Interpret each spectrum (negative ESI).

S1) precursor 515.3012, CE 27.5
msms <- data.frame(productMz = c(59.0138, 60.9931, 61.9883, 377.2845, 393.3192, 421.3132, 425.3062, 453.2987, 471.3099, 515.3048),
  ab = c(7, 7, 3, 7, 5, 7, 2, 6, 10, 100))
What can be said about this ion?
Ion formula C30H43O7-; adduct and structure open.

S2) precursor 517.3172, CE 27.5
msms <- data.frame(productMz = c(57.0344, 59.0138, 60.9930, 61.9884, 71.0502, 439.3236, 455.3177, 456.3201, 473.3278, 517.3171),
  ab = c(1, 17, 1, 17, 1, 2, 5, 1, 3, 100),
  ion = c("C3H5O-", "C2H3O2-", "CHO3-", NA, "C4H7O-", "C29H43O3-", "C29H43O4-", NA, "C29H45O5-", "C30H45O7- (precursor)"))
Annotation?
Tentative composition C30H45O7-.

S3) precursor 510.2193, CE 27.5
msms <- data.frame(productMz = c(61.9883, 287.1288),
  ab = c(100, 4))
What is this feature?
No formula scored well. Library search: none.

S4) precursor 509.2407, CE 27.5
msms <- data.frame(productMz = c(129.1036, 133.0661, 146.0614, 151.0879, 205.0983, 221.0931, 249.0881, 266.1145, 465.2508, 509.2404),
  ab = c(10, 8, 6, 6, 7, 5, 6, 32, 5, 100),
  ion = c("C6H13N2O-", "C9H9O-", "C9H8NO-", "C8H11N2O-", "C11H13N2O2-", "C11H13N2O3-", "C12H13N2O4-", "C12H16N3O4-", "C26H33N4O4-", "C27H33N4O6- (precursor)"))
Which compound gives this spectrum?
Tentative composition C27H33N4O6-.

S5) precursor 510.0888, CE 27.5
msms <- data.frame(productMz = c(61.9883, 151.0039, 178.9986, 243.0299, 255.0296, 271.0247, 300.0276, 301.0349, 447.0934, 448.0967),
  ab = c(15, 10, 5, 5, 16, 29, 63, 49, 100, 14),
  ion = c(NA, NA, NA, "C13H7O5-", NA, NA, "C15H8O7-•", "C15H9O7-", NA, NA))
What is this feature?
Tentative composition C21H20NO14-.

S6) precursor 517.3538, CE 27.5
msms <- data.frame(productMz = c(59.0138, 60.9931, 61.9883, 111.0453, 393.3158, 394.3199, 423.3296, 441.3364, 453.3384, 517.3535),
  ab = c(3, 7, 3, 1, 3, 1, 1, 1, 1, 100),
  ion = c("C2H3O2-", "CHO3-", NA, "C6H7O2-", "C28H41O-", NA, NA, NA, "C30H45O3-", "C31H49O6- (precursor)"))
Identity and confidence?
Tentative composition C31H49O6-.

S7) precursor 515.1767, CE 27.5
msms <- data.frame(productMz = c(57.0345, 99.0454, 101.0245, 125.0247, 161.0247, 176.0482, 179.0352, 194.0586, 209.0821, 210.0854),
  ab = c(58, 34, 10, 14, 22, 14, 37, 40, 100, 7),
  ion = c("C3H5O-", "C5H7O2-", "C4H5O3-", "C6H5O3-", "C9H5O3-", "C10H8O3-•", "C9H7O4-", "C10H10O4-•", "C11H13O4-", NA))
Best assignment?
[M-H]- of C23H32O13; a weak lead is COc1cc(C=CCO)cc(OC)c1OC1OC(COC(=O)CC(C)(O)CC(=O)O)C(O)C(O)C1O or something close to it.
Structure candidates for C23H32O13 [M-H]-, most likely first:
- 39% COc1cc(C=CCO)cc(OC)c1OC1OC(COC(=O)CC(C)(O)CC(=O)O)C(O)C(O)C1O
- 61% other

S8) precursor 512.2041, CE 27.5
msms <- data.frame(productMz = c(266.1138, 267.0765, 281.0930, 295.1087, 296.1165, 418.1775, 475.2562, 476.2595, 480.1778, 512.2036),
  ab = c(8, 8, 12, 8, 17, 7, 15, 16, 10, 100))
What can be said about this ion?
No formula scored well. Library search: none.

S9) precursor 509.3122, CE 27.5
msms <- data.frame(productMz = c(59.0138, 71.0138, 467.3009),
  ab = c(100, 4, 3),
  ion = c("C2H3O2-", NA, NA))
Best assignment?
C28H45O8-; most likely C28H46O8 as [M-H]-. No structure assigned.

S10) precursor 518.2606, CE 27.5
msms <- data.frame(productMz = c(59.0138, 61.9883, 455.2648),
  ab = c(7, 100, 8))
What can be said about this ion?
Fragments with one fitting formula: 59.0138 C2H3O2-. Formula candidates: C24H40NO11-, score 0.88. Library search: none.

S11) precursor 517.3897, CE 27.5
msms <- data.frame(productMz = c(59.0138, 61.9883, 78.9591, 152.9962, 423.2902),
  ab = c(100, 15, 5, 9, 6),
  ion = c("C2H3O2-", NA, NA, NA, NA))
What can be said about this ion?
Tentative composition C32H53O5-.

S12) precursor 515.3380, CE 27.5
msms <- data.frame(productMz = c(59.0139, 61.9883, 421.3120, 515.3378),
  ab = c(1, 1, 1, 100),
  ion = c("C2H3O2-", NA, "C29H41O2-", "C31H47O6- (precursor)"))
What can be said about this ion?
Tentative composition C31H47O6-.

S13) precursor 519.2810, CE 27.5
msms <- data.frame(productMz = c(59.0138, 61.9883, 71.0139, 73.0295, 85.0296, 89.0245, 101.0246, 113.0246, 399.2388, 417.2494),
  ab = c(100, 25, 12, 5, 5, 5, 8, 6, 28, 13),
  ion = c("C2H3O2-", NA, "C3H3O2-", "C3H5O2-", "C4H5O2-", "C3H5O3-", "C4H5O3-", "C5H5O3-", "C21H35O7-", "C21H37O8-"))
Which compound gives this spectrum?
Tentative composition C25H43O11-.

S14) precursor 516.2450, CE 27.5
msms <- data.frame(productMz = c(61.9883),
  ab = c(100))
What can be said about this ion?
Tentative composition C24H38NO11-.

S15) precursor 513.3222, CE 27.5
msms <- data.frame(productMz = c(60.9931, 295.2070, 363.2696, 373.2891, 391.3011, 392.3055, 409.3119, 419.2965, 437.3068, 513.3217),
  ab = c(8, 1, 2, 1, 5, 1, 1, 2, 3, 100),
  ion = c("CHO3-", "C21H27O-", "C26H35O-", NA, "C28H39O-", NA, "C28H41O2-", "C29H39O2-", "C29H41O3-", "C31H45O6- (precursor)"))
Annotation?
Tentative composition C31H45O6-.

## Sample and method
Study organism: Ziziphus jujuba
Acquired on: Q Exactive
Data set: Reference metabolome of Ziziphus jujuba, several tissues, redundant spectra removed
